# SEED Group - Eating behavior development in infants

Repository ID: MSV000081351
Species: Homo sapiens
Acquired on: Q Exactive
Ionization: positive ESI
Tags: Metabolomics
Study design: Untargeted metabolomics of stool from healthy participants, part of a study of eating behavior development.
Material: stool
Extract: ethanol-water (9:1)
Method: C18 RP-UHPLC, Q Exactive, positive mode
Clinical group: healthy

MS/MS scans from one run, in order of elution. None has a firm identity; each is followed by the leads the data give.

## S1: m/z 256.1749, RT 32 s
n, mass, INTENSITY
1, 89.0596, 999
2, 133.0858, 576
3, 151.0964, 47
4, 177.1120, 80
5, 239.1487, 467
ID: Likely pentaethylene glycol, OCCOCCOCCOCCOCCO or a close isomer (C10H22O6, [M+NH4]+). Likely class: Organooxygen compounds. Confidence 0.75.
Structure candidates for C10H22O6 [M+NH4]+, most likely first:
- pentaethylene glycol, OCCOCCOCCOCCOCCO: 46%
- something else: 54%
Peak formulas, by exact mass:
- 239.1487: C10H23O6+ (loss of NH3)
- 177.1120: C8H17O4+ (loss of C2H9NO2)
- 151.0964: C6H15O4+
- 89.0596: C4H9O2+

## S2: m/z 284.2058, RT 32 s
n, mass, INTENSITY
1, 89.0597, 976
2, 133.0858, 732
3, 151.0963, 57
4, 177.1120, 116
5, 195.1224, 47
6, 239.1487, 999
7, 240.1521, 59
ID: [M+NH4]+ of C12H26O6; best candidate, uncertain: 3,6,9,12,15-Pentaoxaheptadecan-1-ol, CCOCCOCCOCCOCCOCCO. Likely class: Organooxygen compounds. Confidence 0.55.
Structure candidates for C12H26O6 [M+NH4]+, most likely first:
- 3,6,9,12,15-Pentaoxaheptadecan-1-ol, CCOCCOCCOCCOCCOCCO: 55%
- something else: 45%
Peak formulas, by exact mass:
- 239.1487: C10H23O6+ (loss of C2H7N)
- 195.1224: C8H19O5+ (loss of C4H11NO)
- 151.0963: C6H15O4+
- 89.0597: C4H9O2+

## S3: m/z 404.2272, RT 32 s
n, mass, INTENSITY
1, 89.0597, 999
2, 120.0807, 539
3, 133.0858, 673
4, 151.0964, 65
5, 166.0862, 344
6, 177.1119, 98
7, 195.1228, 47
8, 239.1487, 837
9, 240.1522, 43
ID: Tentative formulas, best first: C19H34NO8+ (score 0.74, explains 86%). The first would be C19H30O8 as [M+NH4]+. Assuming C19H34NO8+: assigned ions: 239.1487 C10H23O6+, 195.1228 C8H19O5+, 177.1119 C8H17O4+, 166.0862 C9H12NO2+, 151.0964 C6H15O4+, 89.0597 C4H9O2+.

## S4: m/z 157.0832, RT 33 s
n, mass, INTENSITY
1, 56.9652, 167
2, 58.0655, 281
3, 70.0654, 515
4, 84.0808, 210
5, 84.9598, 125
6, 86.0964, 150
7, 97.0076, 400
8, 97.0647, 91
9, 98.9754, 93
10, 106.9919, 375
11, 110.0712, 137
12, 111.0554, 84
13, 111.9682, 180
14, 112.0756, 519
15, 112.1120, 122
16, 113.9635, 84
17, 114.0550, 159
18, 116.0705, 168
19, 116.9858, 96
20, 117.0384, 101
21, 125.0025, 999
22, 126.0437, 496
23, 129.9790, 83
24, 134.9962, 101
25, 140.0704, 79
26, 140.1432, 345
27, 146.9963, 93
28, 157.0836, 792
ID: Fragments with one fitting formula: 116.0705 C5H10NO2+, 114.0550 C5H8NO2+, 112.0756 C6H10NO+, 111.0554 C5H7N2O+, 110.0712 C5H8N3+, 84.0808 C5H10N+. Often a marker: 84.0808 (lysine or pipecolate immonium); isomers are possible.

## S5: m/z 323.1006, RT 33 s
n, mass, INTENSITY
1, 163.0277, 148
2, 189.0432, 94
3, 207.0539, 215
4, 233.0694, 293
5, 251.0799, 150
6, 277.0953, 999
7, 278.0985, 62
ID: Likely metal adduct ion. Confidence 0.51.

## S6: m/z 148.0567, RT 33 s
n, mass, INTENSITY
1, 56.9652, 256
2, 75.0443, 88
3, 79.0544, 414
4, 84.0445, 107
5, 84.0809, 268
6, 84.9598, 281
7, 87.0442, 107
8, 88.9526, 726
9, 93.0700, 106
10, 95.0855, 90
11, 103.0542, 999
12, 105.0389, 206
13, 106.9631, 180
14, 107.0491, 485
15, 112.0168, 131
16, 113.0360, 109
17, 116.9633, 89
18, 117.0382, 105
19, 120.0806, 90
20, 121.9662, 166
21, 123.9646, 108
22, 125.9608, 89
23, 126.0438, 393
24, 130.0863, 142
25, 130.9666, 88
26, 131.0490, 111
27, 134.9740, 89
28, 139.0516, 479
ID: Fragments with one fitting formula: 87.0442 C4H7O2+, 75.0443 C3H7O2+.

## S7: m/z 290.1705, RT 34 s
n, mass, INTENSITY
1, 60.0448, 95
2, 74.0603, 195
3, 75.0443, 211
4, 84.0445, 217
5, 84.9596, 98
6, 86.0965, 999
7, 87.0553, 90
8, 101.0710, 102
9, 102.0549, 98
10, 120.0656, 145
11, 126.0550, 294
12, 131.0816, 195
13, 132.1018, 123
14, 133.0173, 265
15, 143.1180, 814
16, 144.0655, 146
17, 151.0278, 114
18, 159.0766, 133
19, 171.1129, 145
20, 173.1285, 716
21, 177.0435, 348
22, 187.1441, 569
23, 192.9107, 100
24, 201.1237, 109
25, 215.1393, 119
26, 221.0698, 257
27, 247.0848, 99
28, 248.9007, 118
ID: C12H24N3O5+; most likely C12H23N3O5 as [M+H]+. No structure assigned. This scan alone may not settle the call. Confidence 0.93.
Structure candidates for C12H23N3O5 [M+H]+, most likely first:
- Gly-Thr-Ile, CCC(C)C(NC(=O)C(NC(=O)CN)C(C)O)C(=O)O: 7%
- Ser-Ala-Ile, CCC(C)C(NC(=O)C(C)NC(=O)C(N)CO)C(=O)O: 4%
- Gly-Ile-Thr, CCC(C)C(NC(=O)CN)C(=O)NC(C(=O)O)C(C)O: 3%
- something else: 86%
Peak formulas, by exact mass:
- 215.1393: C10H19N2O3+ (loss of C2H5NO2)
- 201.1237: C9H17N2O3+ (loss of C3H7NO2)
- 187.1441: C9H19N2O2+
- 173.1285: C8H17N2O2+
- 171.1129: C8H15N2O2+
- 159.0766: C6H11N2O3+
- 144.0655: C6H10NO3+
- 143.1180: C7H15N2O+
- 132.1018: C6H14NO2+
- 131.0816: C5H11N2O2+
- 126.0550: C6H8NO2+
- 120.0656: C4H10NO3+
- 102.0549: C4H8NO2+
- 101.0710: C4H9N2O+
- 87.0553: C3H7N2O+
- 86.0965: C5H12N+
- 84.0445: C4H6NO+
- 75.0443: C3H7O2+
- 74.0603: C3H8NO+
- 60.0448: C2H6NO+

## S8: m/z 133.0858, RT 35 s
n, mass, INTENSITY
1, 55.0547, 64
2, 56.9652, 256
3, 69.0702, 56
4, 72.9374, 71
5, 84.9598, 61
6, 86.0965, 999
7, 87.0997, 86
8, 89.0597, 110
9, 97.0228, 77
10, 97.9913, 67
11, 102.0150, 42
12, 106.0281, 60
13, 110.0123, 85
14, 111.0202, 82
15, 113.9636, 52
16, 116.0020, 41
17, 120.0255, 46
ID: Fragments with one fitting formula: 89.0597 C4H9O2+, 69.0702 C5H9+, 55.0547 C4H7+.

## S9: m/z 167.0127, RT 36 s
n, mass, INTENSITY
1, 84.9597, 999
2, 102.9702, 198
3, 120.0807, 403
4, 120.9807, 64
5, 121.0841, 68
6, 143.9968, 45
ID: Likely calcium adduct ion: CaC5H7N2O2+. Confidence 0.86.

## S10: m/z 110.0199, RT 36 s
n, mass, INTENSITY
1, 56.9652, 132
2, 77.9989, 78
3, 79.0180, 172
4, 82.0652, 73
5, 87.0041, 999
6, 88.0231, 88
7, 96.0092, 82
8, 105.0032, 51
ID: Likely magnesium adduct ion: MgC2H4N3O+. This scan alone may not settle the call. Confidence 0.89.

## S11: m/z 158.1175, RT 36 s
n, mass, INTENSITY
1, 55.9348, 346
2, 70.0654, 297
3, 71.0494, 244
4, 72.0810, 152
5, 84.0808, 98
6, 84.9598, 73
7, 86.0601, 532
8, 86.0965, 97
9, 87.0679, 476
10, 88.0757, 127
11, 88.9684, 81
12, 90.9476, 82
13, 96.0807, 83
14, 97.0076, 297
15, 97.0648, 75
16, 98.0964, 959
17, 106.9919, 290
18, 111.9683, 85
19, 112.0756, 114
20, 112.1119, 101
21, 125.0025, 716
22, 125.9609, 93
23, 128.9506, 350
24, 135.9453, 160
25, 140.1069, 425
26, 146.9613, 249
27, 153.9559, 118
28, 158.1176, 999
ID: C8H16NO2+; most likely C8H15NO2 as [M+H]+. No structure assigned. Confidence 0.74.
Peak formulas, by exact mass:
- 158.1176: C8H16NO2+ precursor
- 140.1069: C8H14NO+ (loss of H2O)
- 112.1119: C7H14N+ (loss of CH2O2)
- 112.0756: C6H10NO+ (loss of C2H6O)
- 98.0964: C6H12N+ (loss of C2H4O2)
- 97.0648: C6H9O+ (loss of C2H7NO)
- 96.0807: C6H10N+ (loss of C2H6O2)
- 88.0757: C4H10NO+ (loss of C4H6O)
- 86.0965: C5H12N+ (loss of C3H4O2)
- 86.0601: C4H8NO+ (loss of C4H8O)
- 84.0808: C5H10N+ (loss of C3H6O2)
- 72.0810: C4H10N+ (loss of C4H6O2)
- 71.0494: C4H7O+ (loss of C4H9NO)
- 70.0654: C4H8N+ (loss of C4H8O2)

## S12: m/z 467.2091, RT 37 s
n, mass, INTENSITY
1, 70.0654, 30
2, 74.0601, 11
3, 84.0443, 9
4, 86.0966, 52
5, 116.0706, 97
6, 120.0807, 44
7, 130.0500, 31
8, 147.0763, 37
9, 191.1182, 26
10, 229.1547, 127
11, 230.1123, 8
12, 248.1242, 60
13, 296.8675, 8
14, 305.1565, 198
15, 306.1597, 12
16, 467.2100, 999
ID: Losses from the precursor: C6H10O5 to 305.1565. Fragments with one fitting formula: 147.0763 C5H11N2O3+, 130.0500 C5H8NO3+, 120.0807 C8H10N+, 116.0706 C5H10NO2+, 86.0966 C5H12N+, 74.0601 C3H8NO+, 70.0654 C4H8N+. Often a marker: 120.0807 (phenylalanine immonium), 86.0966 (leucine or isoleucine immonium), 70.0654 (proline immonium); isomers are possible. Tentative formulas, best first: C16H31N6O10+ (score 0.40, explains 89%).

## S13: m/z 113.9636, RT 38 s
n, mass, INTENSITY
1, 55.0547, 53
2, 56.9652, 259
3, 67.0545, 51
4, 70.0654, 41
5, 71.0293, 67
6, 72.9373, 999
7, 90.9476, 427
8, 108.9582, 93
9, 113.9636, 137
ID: Likely iron adduct ion: FeC2H4NO+. Confidence 0.97.

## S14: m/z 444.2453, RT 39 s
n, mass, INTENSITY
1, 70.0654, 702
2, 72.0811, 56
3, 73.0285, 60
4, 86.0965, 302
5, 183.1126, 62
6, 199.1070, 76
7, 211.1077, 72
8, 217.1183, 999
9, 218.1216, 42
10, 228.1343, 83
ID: Ion formula probably C19H34N5O7+. Confidence 0.77.
Structure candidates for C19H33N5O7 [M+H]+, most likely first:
- CC(C)CC(N)C(=O)NC(CC(N)=O)C(=O)N1CCCC1C(=O)NC(C(=O)O)C(C)O (in silico): 4%
- CCC(C)C(NC(=O)C(N)CC(N)=O)C(=O)N1CCCC1C(=O)NC(C(=O)O)C(C)O (in silico): 3%
- CCC(C)C(N)C(=O)NC(CC(N)=O)C(=O)N1CCCC1C(=O)NC(C(=O)O)C(C)O (in silico): 3%
- something else: 90%
Peak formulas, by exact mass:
- 228.1343: C10H18N3O3+
- 217.1183: C9H17N2O4+
- 211.1077: C10H15N2O3+
- 199.1070: C9H15N2O3+
- 183.1126: C9H15N2O2+
- 86.0965: C5H12N+
- 73.0285: C3H5O2+
- 72.0811: C4H10N+
- 70.0654: C4H8N+

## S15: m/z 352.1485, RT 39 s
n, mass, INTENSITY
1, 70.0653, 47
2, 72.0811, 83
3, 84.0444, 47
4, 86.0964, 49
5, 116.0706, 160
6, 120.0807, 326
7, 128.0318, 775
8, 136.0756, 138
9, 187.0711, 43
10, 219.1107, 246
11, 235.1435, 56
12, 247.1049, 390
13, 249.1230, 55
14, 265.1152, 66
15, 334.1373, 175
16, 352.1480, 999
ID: Ion formula probably C14H23N3NaO6+. This scan alone may not settle the call. Confidence 0.74.
Structure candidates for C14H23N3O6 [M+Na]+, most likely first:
- Valclavam, CC(C)C(N)C(=O)NC(C(=O)O)C(O)CC1CN2C(=O)CC2O1: 12%
- something else: 88%
Peak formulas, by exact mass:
- 352.1480: C14H23N3NaO6+ precursor
- 334.1373: C14H21N3NaO5+ (loss of H2O)
- 265.1152: C11H18N2NaO4+ (loss of C3H5NO2)
- 249.1230: C13H17N2O3+
- 247.1049: C11H16N2NaO3+
- 235.1435: C13H19N2O2+
- 219.1107: C10H16N2NaO2+
- 187.0711: C7H11N2O4+
- 136.0756: C8H10NO+
- 128.0318: C3H7NNaO3+
- 120.0807: C8H10N+
- 116.0706: C5H10NO2+
- 86.0964: C5H12N+
- 84.0444: C4H6NO+
- 72.0811: C4H10N+
- 70.0653: C4H8N+

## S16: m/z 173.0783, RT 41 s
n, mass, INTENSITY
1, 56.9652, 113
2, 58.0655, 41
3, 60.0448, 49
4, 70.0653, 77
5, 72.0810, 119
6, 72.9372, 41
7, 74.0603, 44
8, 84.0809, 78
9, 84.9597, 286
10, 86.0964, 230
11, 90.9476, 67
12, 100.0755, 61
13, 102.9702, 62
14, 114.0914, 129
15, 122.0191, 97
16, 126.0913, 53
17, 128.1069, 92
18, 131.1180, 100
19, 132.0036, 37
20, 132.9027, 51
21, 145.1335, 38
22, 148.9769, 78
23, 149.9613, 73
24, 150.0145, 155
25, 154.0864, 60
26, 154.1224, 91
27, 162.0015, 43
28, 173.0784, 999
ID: Fragments with one fitting formula: 100.0755 C5H10NO+, 70.0653 C4H8N+. Often a marker: 70.0653 (proline immonium); isomers are possible.

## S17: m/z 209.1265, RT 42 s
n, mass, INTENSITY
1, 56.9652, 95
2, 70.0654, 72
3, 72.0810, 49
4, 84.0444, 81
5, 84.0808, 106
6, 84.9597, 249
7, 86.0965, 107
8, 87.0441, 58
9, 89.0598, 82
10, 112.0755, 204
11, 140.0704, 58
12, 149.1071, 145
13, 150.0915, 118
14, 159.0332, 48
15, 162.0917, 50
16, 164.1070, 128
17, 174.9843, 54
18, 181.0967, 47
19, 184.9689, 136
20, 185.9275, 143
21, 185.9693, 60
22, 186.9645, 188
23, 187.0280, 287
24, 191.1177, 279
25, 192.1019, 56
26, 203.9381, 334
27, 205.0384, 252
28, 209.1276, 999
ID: Fragments with one fitting formula: 164.1070 C10H14NO+, 149.1071 C9H13N2+, 140.0704 C7H10NO2+, 112.0755 C6H10NO+, 89.0598 C4H9O2+, 87.0441 C4H7O2+, 86.0965 C5H12N+, 84.0808 C5H10N+, 84.0444 C4H6NO+, 72.0810 C4H10N+, 70.0654 C4H8N+. Often a marker: 89.0598 (polyethylene glycol unit), 86.0965 (leucine or isoleucine immonium), 84.0808 (lysine or pipecolate immonium); isomers are possible.

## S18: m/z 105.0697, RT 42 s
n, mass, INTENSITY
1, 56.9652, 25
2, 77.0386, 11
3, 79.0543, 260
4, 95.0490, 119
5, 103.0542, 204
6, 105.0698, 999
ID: The ion is C8H9+.

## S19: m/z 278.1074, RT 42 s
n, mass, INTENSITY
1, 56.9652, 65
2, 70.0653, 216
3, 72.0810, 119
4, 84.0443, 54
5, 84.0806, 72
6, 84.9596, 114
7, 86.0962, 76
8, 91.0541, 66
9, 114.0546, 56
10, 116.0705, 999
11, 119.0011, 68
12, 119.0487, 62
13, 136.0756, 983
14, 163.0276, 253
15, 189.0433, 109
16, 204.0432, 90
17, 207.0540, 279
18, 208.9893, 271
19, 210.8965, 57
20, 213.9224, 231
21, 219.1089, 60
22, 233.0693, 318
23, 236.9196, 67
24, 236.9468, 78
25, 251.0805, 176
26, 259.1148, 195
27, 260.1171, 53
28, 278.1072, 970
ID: Fragments with one fitting formula: 116.0705 C5H10NO2+, 86.0962 C5H12N+, 84.0806 C5H10N+, 84.0443 C4H6NO+, 72.0810 C4H10N+, 70.0653 C4H8N+. Often a marker: 70.0653 (proline immonium); isomers are possible.
